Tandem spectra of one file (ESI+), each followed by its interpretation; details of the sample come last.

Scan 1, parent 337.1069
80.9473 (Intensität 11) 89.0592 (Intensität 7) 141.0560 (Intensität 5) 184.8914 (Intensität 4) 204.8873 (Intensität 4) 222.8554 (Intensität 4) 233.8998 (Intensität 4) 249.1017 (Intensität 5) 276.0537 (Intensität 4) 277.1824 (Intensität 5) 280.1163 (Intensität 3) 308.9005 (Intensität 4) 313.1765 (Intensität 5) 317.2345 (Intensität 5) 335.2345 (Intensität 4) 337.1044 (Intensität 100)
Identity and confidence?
Ion formula probably C18H18NaO5+. This scan alone may not settle the call. tR 7.9 min.

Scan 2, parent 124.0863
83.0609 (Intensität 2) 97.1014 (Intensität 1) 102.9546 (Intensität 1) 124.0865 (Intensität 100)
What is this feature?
Ion formula probably C6H10N3+. tR 8.2 min.

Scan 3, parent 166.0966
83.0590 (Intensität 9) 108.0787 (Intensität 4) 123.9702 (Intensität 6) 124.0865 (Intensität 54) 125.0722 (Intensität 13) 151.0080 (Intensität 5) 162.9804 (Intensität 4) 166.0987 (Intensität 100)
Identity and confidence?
Losses from the precursor: C2H2O to 124.0865. Formula: undetermined. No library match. tR 7.9 min.

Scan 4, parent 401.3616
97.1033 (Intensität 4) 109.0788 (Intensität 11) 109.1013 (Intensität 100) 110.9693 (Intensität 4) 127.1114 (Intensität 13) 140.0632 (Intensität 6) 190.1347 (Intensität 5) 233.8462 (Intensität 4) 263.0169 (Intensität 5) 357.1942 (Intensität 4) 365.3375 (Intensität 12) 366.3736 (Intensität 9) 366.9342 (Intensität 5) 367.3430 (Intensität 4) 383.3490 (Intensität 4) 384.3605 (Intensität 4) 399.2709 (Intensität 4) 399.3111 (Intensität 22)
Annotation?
Ion formula probably C24H49O4+. This scan alone may not settle the call. Estimated probability 0.87. tR 7.7 min.
Fragment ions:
109.1013 = C8H13+
127.1114 = C8H15O+

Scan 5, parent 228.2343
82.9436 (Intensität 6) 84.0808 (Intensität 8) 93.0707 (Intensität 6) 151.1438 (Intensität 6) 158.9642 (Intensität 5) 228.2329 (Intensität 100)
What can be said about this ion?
Ion formula probably C14H30NO+. This scan alone may not settle the call. tR 7.1 min.

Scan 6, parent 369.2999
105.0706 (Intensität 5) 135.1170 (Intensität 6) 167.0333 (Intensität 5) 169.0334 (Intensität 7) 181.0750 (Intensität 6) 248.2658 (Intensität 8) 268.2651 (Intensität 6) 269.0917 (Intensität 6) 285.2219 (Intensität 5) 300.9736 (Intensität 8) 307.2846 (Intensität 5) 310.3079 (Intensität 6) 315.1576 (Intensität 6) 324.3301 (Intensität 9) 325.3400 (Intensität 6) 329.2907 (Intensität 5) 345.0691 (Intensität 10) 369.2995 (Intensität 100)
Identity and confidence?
Ion formula probably C22H41O4+. This scan alone may not settle the call. tR 7.2 min.

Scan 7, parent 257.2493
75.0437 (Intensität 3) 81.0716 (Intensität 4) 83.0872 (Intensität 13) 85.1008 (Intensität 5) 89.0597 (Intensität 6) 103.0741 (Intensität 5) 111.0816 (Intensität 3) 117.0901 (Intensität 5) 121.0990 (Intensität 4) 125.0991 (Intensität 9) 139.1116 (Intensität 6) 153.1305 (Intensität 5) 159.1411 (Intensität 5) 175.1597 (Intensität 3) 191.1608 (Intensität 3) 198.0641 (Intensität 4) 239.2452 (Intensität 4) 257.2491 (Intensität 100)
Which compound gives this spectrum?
Ion formula probably C16H33O2+. tR 7.5 min.

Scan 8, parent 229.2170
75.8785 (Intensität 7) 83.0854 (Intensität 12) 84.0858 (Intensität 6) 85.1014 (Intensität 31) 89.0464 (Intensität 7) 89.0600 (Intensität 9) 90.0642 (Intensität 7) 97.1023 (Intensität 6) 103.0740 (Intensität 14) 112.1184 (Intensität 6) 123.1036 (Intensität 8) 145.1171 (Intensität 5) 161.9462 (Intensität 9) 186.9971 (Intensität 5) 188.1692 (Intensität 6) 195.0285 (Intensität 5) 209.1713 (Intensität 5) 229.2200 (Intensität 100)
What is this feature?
Fragments with one fitting formula: 97.1023 C7H13+, 89.0600 C4H9O2+, 85.1014 C6H13+, 83.0854 C6H11+. Commonly read as 89.0600 (polyethylene glycol unit), though other structures fit. Formula: undetermined. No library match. tR 6.8 min.

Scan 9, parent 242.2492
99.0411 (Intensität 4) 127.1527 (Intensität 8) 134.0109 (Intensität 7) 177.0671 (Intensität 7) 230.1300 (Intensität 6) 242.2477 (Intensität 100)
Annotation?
Ion formula probably C15H32NO+. This scan alone may not settle the call. tR 6.8 min.

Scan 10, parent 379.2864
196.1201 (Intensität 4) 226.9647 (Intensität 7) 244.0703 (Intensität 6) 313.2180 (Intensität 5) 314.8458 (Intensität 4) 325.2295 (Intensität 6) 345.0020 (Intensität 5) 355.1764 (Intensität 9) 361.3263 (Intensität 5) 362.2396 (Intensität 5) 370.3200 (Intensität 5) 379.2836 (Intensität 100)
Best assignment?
Ion formula probably C23H39O4+. This scan alone may not settle the call. tR 7.1 min.

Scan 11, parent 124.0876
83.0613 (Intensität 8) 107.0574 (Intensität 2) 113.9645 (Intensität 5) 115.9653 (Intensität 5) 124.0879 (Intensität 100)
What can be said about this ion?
Composition C6H10N3+; not identified further. This scan alone may not settle the call. tR 7.0 min.

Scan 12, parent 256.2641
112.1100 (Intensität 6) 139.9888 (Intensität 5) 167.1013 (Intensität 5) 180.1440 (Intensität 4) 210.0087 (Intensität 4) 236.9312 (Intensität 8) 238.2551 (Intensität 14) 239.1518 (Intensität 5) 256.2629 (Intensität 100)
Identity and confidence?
Ion formula probably C16H34NO+. tR 7.7 min.

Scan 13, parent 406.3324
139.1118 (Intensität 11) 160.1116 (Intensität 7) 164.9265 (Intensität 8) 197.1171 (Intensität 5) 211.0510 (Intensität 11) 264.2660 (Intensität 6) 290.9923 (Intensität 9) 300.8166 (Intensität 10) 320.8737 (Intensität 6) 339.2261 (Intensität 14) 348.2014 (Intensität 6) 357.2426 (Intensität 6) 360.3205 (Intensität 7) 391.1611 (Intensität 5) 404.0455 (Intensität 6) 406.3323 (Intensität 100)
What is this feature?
Composition C25H44NO3+; not identified further. This scan alone may not settle the call. tR 7.6 min.

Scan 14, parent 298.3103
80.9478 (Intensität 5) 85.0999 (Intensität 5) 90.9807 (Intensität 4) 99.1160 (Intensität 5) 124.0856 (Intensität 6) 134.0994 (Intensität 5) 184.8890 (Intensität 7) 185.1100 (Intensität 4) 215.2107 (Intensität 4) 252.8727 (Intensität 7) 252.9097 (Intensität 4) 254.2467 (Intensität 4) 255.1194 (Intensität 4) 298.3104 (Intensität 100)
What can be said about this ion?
Composition C19H40NO+; not identified further. tR 8.1 min.

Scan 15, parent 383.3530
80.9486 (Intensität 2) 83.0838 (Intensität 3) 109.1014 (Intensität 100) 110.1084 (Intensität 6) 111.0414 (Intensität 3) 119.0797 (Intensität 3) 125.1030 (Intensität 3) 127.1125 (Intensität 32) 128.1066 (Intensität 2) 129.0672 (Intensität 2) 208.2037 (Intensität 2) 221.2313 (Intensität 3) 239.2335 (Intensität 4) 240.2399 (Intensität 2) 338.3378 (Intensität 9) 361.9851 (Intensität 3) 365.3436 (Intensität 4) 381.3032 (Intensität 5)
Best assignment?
C24H47O3+; most likely C24H46O3 as [M+H]+. No structure assigned. Estimated probability 0.89. tR 7.7 min.
Fragment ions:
109.1014 = C8H13+
127.1125 = C8H15O+
365.3436 = C24H45O2+ (loss of H2O)

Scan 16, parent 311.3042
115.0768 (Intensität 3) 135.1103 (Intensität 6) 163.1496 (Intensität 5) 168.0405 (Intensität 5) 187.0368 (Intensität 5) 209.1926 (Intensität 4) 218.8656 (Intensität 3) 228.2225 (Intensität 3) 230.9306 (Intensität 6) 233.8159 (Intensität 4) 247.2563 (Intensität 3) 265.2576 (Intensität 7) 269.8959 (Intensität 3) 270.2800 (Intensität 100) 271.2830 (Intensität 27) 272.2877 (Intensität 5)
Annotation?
Ion formula probably C19H39N2O+. This scan alone may not settle the call. Estimated probability 0.67. tR 7.5 min.
Fragment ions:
270.2800 = C17H36NO+ (loss of C2H3N)

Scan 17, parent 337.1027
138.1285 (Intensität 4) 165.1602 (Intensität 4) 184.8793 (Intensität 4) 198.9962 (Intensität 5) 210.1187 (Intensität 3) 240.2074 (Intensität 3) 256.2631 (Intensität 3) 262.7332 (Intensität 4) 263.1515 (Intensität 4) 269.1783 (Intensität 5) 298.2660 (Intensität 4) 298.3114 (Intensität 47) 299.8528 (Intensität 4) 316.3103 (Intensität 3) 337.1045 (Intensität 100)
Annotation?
Ion formula probably C18H18NaO5+. This scan alone may not settle the call. tR 8.1 min.

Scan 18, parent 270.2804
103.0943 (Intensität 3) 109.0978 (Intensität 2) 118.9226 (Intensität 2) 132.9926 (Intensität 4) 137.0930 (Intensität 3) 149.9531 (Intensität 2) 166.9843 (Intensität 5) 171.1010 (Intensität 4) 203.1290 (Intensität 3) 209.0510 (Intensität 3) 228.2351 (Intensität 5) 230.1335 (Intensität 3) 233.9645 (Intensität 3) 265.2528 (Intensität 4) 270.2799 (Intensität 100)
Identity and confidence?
Ion formula probably C17H36NO+. This scan alone may not settle the call. tR 7.2 min.

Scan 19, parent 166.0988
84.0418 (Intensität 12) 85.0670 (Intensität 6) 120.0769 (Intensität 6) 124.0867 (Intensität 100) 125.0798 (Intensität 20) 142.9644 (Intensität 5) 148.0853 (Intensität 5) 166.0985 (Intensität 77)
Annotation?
C8H12N3O+; most likely C8H11N3O as [M+H]+. No structure assigned. Estimated probability 0.85. tR 7.8 min.
Possible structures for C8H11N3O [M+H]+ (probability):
0.05 CC(=O)Nc1ccc(C)c(N)n1 (in silico)
0.05 CC(=O)Nc1nc(N)ccc1C (in silico)
0.90 none of these
Fragment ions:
124.0867 = C6H10N3+ (loss of C2H2O)
166.0985 = C8H12N3O+ precursor

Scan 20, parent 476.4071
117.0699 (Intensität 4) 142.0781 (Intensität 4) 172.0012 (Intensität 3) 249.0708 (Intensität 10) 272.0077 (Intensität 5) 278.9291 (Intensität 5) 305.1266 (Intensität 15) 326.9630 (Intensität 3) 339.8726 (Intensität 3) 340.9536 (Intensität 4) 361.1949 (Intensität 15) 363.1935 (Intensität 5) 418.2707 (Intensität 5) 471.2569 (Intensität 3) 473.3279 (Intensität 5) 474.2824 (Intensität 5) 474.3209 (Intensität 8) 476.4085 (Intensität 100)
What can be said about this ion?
Composition C28H55NNaO3+; not identified further. Another ion of the same compound would help confirm this. tR 8.2 min.

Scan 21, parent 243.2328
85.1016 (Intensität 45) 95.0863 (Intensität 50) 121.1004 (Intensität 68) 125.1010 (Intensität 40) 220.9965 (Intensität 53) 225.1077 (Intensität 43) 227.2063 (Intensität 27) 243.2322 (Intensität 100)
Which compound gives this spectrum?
Ion formula probably C15H31O2+. Estimated probability 0.86. tR 7.0 min.
Possible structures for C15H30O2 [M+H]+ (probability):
0.11 Methyl 2,4,8-trimethylundecanoate, CCCC(C)CCCC(C)CC(C)C(=O)OC
0.04 methyl (2R,5S)-2,5-dimethyldodecanoate, CCCCCCCC(C)CCC(C)C(=O)OC
0.85 none of these
Fragment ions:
85.1016 = C6H13+
95.0863 = C7H11+
121.1004 = C9H13+
243.2322 = C15H31O2+ precursor

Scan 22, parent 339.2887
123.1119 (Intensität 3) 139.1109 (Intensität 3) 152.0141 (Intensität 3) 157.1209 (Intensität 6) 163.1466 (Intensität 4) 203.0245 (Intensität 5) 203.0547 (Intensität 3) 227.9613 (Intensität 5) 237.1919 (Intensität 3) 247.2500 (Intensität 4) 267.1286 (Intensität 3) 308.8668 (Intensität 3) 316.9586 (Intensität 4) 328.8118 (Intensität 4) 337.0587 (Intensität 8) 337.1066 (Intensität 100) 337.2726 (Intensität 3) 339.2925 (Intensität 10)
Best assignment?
Ion formula probably C21H39O3+. This scan alone may not settle the call. Some main peaks are unassigned, so the spectrum may be mixed. tR 7.4 min.

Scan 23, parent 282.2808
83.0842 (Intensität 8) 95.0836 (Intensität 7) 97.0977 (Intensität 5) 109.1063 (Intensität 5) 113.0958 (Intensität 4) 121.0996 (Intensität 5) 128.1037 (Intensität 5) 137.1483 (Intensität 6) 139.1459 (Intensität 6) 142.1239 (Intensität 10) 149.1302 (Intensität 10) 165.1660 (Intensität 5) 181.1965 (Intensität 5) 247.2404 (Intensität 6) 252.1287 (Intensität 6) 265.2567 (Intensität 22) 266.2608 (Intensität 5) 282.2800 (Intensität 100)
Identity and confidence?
Ion formula probably C18H36NO+. tR 7.1 min.

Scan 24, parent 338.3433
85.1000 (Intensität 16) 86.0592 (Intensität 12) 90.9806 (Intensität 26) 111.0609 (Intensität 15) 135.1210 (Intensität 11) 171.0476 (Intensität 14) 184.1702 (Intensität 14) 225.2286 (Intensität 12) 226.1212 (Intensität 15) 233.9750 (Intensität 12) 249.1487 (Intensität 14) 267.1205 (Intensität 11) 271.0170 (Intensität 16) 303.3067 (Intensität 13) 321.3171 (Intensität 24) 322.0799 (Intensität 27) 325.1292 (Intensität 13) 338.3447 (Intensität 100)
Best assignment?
Ion formula probably C22H44NO+. This scan alone may not settle the call. tR 7.0 min.

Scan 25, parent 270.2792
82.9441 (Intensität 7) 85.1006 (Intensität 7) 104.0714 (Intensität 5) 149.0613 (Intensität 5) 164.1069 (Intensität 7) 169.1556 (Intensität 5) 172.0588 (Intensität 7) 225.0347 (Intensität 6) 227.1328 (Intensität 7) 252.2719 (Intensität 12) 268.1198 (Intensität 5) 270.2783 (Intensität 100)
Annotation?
Ion formula probably C17H36NO+. tR 8.1 min.

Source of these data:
Sample origin: Homo sapiens
Acquired on: impact
Material: feces
Extract: ethanol-water (9:1)
Clinical group: healthy
Time: day 24
Method: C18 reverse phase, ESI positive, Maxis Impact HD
Dataset: Malawi Legume Study
